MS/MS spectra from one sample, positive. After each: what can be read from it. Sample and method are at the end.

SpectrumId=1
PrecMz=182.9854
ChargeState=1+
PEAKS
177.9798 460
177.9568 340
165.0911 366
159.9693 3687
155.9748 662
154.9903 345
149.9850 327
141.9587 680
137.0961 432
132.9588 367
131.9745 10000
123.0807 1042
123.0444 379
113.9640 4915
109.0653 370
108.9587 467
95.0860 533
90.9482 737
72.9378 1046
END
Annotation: Likely inorganic or metal-containing ion. This scan alone may not settle the call. It comes off at 2.7 min.

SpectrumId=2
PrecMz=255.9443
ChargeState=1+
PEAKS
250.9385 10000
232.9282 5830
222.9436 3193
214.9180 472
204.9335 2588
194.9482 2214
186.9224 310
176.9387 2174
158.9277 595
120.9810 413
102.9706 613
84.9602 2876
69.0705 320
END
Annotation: Likely inorganic or metal-containing ion. It comes off at 2.7 min.

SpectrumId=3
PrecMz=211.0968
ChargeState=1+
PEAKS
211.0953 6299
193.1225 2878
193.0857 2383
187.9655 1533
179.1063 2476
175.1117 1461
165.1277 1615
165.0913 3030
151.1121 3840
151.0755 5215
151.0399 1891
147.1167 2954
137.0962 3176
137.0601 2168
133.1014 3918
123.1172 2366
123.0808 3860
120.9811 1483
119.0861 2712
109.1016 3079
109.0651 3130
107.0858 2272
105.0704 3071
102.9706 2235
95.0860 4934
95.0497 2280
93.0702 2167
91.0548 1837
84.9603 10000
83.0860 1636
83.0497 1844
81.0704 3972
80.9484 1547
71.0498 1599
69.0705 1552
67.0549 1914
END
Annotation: Losses from the precursor: H2O to 193.0857, CH2O2 to 165.0913, C2H4O2 to 151.0755, C2H2O3 to 137.0962. Fragments with one fitting formula: 151.1121 C10H15O+, 137.0962 C9H13O+, 137.0601 C8H9O2+, 133.1014 C10H13+, 123.1172 C9H15+, 123.0808 C8H11O+, 119.0861 C9H11+, 109.1016 C8H13+, 109.0651 C7H9O+, 107.0858 C8H11+, 105.0704 C8H9+, 95.0860 C7H11+, 95.0497 C6H7O+, 93.0702 C7H9+, 91.0548 C7H7+, 83.0860 C6H11+, 83.0497 C5H7O+, 81.0704 C6H9+, 71.0498 C4H7O+, 69.0705 C5H9+. No formula scored well. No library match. It comes off at 2.7 min.

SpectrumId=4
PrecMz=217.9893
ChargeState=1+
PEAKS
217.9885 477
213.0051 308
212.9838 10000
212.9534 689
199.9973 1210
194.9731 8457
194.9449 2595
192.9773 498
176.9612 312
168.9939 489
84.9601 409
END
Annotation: Likely inorganic or metal-containing ion. It comes off at 2.7 min.

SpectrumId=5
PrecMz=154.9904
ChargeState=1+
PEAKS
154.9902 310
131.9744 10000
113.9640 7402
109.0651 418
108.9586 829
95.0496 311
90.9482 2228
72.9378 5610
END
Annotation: Likely inorganic or metal-containing ion. It comes off at 2.7 min.

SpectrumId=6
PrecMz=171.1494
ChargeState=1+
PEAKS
171.1496 10000 <precursor>
166.0386 313
153.0914 415
153.0551 389
148.0183 2072
147.9455 396
143.0857 293
139.0392 396
125.0963 481 <C8H13O+ (loss of CH6N2)>
125.0601 562
124.9740 512
120.0240 526
111.0808 460 <C7H11O+ (loss of C2H8N2)>
111.0445 1046
107.0860 529 <C8H11+ (loss of CH8N2O)>
106.9634 535
97.0653 673 <C6H9O+ (loss of C3H10N2)>
97.0289 417
97.0081 1248
93.0704 438 <C7H9+ (loss of C2H10N2O)>
89.0715 9624 <C3H9N2O+ (loss of C6H10)>
88.9531 1465
83.0861 2181 <C6H11+ (loss of C3H8N2O)>
83.0498 370
81.0705 346
79.0550 329
72.0451 6455 <C3H6NO+ (loss of C6H13N)>
69.0706 543 <C5H9+>
57.0707 470 <C4H9+>
55.0550 762 <C4H7+>
END
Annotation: Likely formula C9H18N2O ([M+H]+, ion C9H19N2O+). It comes off at 2.7 min.
Ranked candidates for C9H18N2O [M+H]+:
- 0.34 3-Cyclohexyl-1,1-dimethylurea, CN(C)C(=O)NC1CCCCC1
- 0.66 not listed

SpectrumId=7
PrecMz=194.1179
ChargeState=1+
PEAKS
194.1176 10000 <precursor>
176.0706 301
171.0386 192
170.9732 712
152.0705 337 <C8H10NO2+ (loss of C3H6)>
142.9781 278
141.9704 370
135.0443 5469 <C8H7O2+ (loss of C3H9N)>
58.0659 1711 <C3H8N+>
END
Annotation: Likely formula C11H16NO2 ([M]+, ion C11H16NO2+). It comes off at 2.7 min.
Ranked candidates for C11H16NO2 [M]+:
- 0.50 (4-carboxyphenyl)methyl-trimethylazanium, C[N+](C)(C)Cc1ccc(C(=O)O)cc1
- 0.06 (3-carboxyphenyl)methyl-trimethylazanium, C[N+](C)(C)Cc1cccc(C(=O)O)c1
- 0.44 not listed

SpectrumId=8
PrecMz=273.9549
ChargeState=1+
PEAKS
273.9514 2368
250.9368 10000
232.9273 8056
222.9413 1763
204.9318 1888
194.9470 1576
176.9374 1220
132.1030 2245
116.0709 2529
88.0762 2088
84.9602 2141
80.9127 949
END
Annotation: Likely inorganic or metal-containing ion. This scan alone may not settle the call. It comes off at 2.7 min.

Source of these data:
Sample metadata: run type: blank; method: laboratory 7
Title: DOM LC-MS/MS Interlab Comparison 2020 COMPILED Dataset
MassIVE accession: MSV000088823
